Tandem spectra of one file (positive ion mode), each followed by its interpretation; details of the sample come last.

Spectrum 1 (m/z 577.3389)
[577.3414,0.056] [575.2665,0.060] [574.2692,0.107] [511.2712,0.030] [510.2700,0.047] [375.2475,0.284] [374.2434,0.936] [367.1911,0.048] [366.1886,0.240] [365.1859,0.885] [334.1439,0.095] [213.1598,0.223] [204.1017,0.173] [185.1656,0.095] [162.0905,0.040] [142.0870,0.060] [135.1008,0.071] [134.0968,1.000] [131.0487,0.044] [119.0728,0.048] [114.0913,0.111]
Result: Fragments with one fitting formula: 142.0870 C7H12NO2+, 134.0968 C9H12N+. Elutes at 191 s.

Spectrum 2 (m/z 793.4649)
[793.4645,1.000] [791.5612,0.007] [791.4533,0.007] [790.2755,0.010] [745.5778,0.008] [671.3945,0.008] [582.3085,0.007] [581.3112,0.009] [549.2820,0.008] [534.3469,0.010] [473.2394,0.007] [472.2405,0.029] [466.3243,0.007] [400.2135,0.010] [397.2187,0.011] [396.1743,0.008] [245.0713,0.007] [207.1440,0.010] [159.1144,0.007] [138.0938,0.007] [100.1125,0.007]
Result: Tentative composition C41H66N6NaO6S+. This scan alone may not settle the call. Elutes at 180 s.
Peak formulas, by exact mass: 793.4645: precursor | 207.1440: C7H19N4O3+ | 100.1125: C6H14N+
Possible structures for C41H66N6O6S [M+Na]+ (probability): CCC(C)C(C(CC(=O)N1CCCC1C(OC)C(C)C(=O)NC(Cc1ccccc1)c1nccs1)OC)N(C)C(=O)C(NC(=O)C(NC)C(C)C)C(C)C, p=42% | CCC(C)C(C(CC(=O)N1CCCC1C(OC)C(C)C(=O)NC(Cc1ccccc1)c1nccs1)OC)N(C)C(=O)C(NC(=O)C(C)(C)CNC)C(C)C, p=12% | something else, p=46%

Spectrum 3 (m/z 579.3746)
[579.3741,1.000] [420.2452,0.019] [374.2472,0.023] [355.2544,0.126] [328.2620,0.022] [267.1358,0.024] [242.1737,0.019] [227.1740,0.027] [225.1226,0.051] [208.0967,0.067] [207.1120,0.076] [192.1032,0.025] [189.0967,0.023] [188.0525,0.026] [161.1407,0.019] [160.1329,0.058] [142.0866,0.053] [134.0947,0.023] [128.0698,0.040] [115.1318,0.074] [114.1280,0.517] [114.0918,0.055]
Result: C30H51N4O7+; most likely C30H50N4O7 as [M+H]+. No structure assigned. Elutes at 178 s.
Peak formulas, by exact mass: 579.3741: precursor | 355.2544: C14H35N4O6+ | 227.1740: C12H23N2O2+ | 225.1226: C11H17N2O3+ | 208.0967: C11H14NO3+ | 207.1120: C11H15N2O2+ | 160.1329: C8H18NO2+ | 142.0866: C7H12NO2+ | 128.0698: C6H10NO2+ | 114.1280: C7H16N+ | 114.0918: C6H12NO+

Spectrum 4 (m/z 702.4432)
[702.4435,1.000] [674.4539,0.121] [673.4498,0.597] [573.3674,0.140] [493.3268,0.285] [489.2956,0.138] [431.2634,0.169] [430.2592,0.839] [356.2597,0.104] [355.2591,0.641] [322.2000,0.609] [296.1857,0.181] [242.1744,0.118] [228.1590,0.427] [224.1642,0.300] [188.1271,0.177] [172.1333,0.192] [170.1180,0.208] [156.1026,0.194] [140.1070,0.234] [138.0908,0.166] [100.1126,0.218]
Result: Fragments with one fitting formula: 170.1180 C9H16NO2+, 156.1026 C8H14NO2+, 100.1126 C6H14N+. Elutes at 188 s.

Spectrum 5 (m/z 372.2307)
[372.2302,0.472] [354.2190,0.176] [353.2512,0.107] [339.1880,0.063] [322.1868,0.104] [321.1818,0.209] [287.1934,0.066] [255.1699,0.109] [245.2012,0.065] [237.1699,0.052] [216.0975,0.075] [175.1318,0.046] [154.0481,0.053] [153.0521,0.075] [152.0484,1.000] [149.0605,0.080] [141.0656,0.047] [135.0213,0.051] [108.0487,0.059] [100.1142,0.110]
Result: Losses from the precursor: H2O to 354.2190. Candidate ion formulas, none certain: C18H34N3O3S+ 0.09. Elutes at 172 s.

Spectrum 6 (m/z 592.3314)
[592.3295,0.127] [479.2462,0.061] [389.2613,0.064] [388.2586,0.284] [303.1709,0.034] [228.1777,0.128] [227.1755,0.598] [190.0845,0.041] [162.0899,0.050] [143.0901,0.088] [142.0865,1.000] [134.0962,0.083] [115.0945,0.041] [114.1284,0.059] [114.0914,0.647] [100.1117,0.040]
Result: Fragments with one fitting formula: 142.0865 C7H12NO2+, 134.0962 C9H12N+, 114.1284 C7H16N+. Elutes at 183 s.

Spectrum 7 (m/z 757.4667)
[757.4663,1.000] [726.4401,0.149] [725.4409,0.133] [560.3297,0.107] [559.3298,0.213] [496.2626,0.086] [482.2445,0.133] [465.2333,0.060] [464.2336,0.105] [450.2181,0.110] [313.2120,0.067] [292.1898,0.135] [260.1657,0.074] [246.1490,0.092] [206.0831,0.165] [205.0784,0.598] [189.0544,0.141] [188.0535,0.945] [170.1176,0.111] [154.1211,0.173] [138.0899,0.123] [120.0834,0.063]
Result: [M+H]+ of C40H64N6O6S; a weak lead is CCC(C)C(C(CC(=O)N1CCCC1C(OC)C(C)C(=O)NC(Cc1ccccc1)c1nccs1)OC)N(C)C(=O)C(NC(=O)C(N)C(C)C)C(C)C or something close to it. Elutes at 178 s.
Peak formulas, by exact mass: 757.4663: precursor | 725.4409: C39H61N6O5S+ (CH4O lost) | 560.3297: C29H46N5O4S+ (C11H19NO2 lost) | 496.2626: C28H38N3O3S+ | 292.1898: C17H26NO3+ | 260.1657: C16H22NO2+ | 246.1490: C15H20NO2+ | 205.0784: C11H13N2S+ | 188.0535: C11H10NS+ | 170.1176: C9H16NO2+ | 138.0899: C6H10N4+• | 120.0834: C5H14NS+
Possible structures for C40H64N6O6S [M+H]+ (probability): CCC(C)C(C(CC(=O)N1CCCC1C(OC)C(C)C(=O)NC(Cc1ccccc1)c1nccs1)OC)N(C)C(=O)C(NC(=O)C(C)(C)NC)C(C)C, p=18% | CCC(C)C(C(CC(=O)N1CCCC1C(OC)C(C)C(=O)NC(Cc1ccccc1)c1nccs1)OC)N(C)C(=O)C(NC(=O)C(C)(C)CN)C(C)C, p=7% | CCC(C)C(C(CC(=O)N1CCCC1C(OC)C(C)C(=O)NC(Cc1ccccc1)c1nccs1)OC)N(C)C(=O)C(NC(=O)C(N)C(C)C)C(C)C, p=4% | something else, p=71%

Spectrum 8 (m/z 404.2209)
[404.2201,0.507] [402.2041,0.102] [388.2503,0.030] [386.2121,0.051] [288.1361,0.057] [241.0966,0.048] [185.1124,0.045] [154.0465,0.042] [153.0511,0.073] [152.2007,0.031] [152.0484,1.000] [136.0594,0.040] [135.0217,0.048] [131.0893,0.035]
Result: Candidate ion formulas, none certain: C18H34N3O5S+ 0.24. Elutes at 166 s.

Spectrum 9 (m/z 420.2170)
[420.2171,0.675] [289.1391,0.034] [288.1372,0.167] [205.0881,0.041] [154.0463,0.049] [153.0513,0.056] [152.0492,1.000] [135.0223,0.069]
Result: Candidate ion formulas, none certain: C18H34N3O6S+ 0.16. Elutes at 166 s.

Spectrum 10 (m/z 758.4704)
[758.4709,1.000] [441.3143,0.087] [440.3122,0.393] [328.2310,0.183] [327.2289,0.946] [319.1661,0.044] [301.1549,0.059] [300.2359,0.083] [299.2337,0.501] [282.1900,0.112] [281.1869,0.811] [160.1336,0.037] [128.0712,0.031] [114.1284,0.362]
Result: Tentative composition C40H64N5O9+. Elutes at 186 s.
Peak formulas, by exact mass: 758.4709: precursor | 440.3122: C23H42N3O5+ | 327.2289: C17H31N2O4+ | 319.1661: C17H23N2O4+ | 301.1549: C17H21N2O3+ | 299.2337: C16H31N2O3+ | 281.1869: C15H25N2O3+ | 114.1284: C7H16N+

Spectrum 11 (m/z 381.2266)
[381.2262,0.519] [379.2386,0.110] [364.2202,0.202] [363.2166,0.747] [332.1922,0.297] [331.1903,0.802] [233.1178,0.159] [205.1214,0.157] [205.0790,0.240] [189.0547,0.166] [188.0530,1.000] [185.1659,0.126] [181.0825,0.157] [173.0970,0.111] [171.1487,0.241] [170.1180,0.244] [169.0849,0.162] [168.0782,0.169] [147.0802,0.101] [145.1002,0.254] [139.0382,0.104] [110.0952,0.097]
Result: Tentative composition C21H33O6+. This ion alone may not settle the call. Elutes at 176 s.

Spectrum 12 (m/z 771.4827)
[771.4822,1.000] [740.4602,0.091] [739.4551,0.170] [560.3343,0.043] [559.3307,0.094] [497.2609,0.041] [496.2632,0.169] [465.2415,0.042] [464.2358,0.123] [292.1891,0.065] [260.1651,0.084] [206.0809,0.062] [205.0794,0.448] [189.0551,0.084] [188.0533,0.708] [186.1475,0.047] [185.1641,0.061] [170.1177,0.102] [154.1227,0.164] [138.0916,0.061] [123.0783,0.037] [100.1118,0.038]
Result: C41H67N6O6S+; most likely C41H66N6O6S as [M+H]+. No structure assigned. Elutes at 178 s.
Peak formulas, by exact mass: 771.4822: precursor | 740.4602: C40H64N6O5S+• | 739.4551: C40H63N6O5S+ (CH4O lost) | 496.2632: C28H38N3O3S+ | 464.2358: C27H34N3O2S+ | 260.1651: C16H22NO2+ | 205.0794: C11H13N2S+ | 188.0533: C11H10NS+ | 185.1641: C10H21N2O+ | 170.1177: C9H16NO2+ | 154.1227: C9H16NO+ | 138.0916: C8H12NO+ | 100.1118: C6H14N+
Possible structures for C41H66N6O6S [M+H]+ (probability): CCC(C)C(C(CC(=O)N1CCCC1C(OC)C(C)C(=O)NC(Cc1ccccc1)c1nccs1)OC)N(C)C(=O)C(NC(=O)C(NC)C(C)C)C(C)C, p=30% | CCC(C)C(C(CC(=O)N1CCCC1C(OC)C(C)C(=O)NC(Cc1ccccc1)c1nccs1)OC)N(C)C(=O)C(NC(=O)C(C)(C)CNC)C(C)C, p=4% | something else, p=66%

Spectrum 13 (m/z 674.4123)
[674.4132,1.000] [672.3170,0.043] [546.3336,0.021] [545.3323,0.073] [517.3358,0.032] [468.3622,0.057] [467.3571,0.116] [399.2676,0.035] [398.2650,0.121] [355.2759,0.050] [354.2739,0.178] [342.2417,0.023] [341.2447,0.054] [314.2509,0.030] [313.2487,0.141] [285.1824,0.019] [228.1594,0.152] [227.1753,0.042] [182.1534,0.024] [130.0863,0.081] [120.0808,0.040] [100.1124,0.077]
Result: C35H56N5O8+; most likely C35H55N5O8 as [M+H]+. No structure assigned. This scan alone may not settle the call. Elutes at 186 s.
Peak formulas, by exact mass: 674.4132: precursor | 545.3323: C29H45N4O6+ (C6H11NO2 lost) | 398.2650: C20H36N3O5+ | 354.2739: C19H36N3O3+ | 342.2417: C22H32NO2+ | 341.2447: C18H33N2O4+ | 313.2487: C17H33N2O3+ | 285.1824: C14H25N2O4+ | 228.1594: C12H22NO3+ | 227.1753: C12H23N2O2+ | 182.1534: C11H20NO+ | 130.0863: C6H12NO2+ | 120.0808: C8H10N+ | 100.1124: C6H14N+

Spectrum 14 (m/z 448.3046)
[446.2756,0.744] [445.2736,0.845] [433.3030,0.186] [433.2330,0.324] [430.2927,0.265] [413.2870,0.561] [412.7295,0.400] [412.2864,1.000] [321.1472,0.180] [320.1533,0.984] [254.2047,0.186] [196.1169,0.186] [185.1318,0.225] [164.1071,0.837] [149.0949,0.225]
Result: Composition C26H42NO5+; not identified further. This scan alone may not settle the call. Elutes at 182 s.

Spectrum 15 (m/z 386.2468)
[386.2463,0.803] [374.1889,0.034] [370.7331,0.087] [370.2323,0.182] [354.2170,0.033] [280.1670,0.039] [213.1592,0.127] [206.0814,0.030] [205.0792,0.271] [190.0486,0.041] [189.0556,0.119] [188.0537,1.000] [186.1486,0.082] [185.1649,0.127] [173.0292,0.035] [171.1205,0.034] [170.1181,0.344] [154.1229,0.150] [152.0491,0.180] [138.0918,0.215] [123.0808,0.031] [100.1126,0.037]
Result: Fragments with one fitting formula: 170.1181 C9H16NO2+, 138.0918 C8H12NO+. Candidate ion formulas, none certain: C19H36N3O3S+ 0.14. Elutes at 179 s.

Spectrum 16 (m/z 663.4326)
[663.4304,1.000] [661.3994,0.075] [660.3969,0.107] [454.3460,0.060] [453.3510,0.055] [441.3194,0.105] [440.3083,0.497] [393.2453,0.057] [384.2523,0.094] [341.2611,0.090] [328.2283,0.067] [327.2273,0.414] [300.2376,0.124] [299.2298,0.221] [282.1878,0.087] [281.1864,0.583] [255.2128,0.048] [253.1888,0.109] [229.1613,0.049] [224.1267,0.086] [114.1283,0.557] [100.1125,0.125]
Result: Fragments with one fitting formula: 114.1283 C7H16N+, 100.1125 C6H14N+. Elutes at 184 s.

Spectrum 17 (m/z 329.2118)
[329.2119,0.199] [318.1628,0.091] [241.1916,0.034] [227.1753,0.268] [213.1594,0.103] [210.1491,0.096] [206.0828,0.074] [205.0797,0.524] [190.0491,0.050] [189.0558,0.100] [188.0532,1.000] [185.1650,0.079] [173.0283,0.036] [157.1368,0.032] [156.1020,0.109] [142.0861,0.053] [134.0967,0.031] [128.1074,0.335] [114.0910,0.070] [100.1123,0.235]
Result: Tentative composition C21H29O3+. This spectrum alone may not be enough to confirm it. Much of the strong signal is not assigned to this ion. Elutes at 187 s.

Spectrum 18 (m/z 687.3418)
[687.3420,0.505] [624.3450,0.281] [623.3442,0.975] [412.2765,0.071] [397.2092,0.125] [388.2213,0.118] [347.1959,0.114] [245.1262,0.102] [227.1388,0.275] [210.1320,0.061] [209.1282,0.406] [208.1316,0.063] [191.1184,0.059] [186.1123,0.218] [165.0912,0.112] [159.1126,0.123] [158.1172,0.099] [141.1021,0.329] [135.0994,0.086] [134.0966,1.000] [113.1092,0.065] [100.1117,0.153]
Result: Tentative composition C35H51N4O8S+. Elutes at 194 s.
Peak formulas, by exact mass: 687.3420: precursor | 388.2213: C21H30N3O4+ | 347.1959: C19H27N2O4+ | 227.1388: C11H19N2O3+ | 209.1282: C11H17N2O2+ | 191.1184: C11H15N2O+ | 186.1123: C9H16NO3+ | 165.0912: C10H13O2+ | 159.1126: C7H15N2O2+ | 158.1172: C8H16NO2+ | 141.1021: C7H13N2O+ | 134.0966: C9H12N+ | 100.1117: C6H14N+

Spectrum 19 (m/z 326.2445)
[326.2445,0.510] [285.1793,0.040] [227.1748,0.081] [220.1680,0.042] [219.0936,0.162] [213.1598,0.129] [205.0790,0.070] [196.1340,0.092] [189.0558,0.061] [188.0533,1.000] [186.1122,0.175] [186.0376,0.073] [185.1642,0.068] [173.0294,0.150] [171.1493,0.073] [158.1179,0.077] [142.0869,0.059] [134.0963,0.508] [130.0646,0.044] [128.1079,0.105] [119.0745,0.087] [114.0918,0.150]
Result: Fragments with one fitting formula: 158.1179 C8H16NO2+, 142.0869 C7H12NO2+, 134.0963 C9H12N+, 128.1079 C7H14NO+, 114.0918 C6H12NO+. Elutes at 190 s.

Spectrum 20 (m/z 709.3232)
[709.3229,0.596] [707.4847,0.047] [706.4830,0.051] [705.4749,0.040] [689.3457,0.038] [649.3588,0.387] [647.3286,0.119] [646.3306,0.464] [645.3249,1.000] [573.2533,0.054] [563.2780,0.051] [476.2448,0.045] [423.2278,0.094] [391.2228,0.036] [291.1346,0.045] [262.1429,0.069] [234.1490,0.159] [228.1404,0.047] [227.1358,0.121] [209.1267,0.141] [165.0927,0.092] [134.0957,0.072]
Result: Tentative composition C35H50N4NaO8S+. This ion alone may not settle the call. Elutes at 194 s.
Peak formulas, by exact mass: 709.3229: precursor | 649.3588: C34H50N4NaO7+ (COS lost) | 234.1490: C14H20NO2+ | 209.1267: C9H18N2NaO2+ | 134.0957: C9H12N+

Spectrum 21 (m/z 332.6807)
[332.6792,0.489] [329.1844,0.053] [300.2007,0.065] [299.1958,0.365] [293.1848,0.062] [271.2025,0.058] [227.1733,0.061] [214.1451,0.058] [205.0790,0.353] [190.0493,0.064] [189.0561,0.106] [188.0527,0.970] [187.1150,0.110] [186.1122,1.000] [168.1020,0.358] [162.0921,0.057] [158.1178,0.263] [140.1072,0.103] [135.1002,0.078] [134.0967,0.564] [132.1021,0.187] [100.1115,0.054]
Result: Fragments with one fitting formula: 100.1115 C6H14N+. Elutes at 190 s.

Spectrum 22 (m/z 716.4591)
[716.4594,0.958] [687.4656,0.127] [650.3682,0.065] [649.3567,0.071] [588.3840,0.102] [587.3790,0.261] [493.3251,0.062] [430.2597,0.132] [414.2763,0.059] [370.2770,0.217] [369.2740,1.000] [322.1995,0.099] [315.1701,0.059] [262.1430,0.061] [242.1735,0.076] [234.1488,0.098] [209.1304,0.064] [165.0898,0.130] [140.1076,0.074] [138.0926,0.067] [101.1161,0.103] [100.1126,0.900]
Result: Fragments with one fitting formula: 140.1076 C8H14NO+, 100.1126 C6H14N+. Elutes at 191 s.

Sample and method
Species: Cyanobacteria
Mass spectrometer: maXis
Study: Cyanobacteria Plate 32 33 34
Tags: cyanobacterial extracts
MassIVE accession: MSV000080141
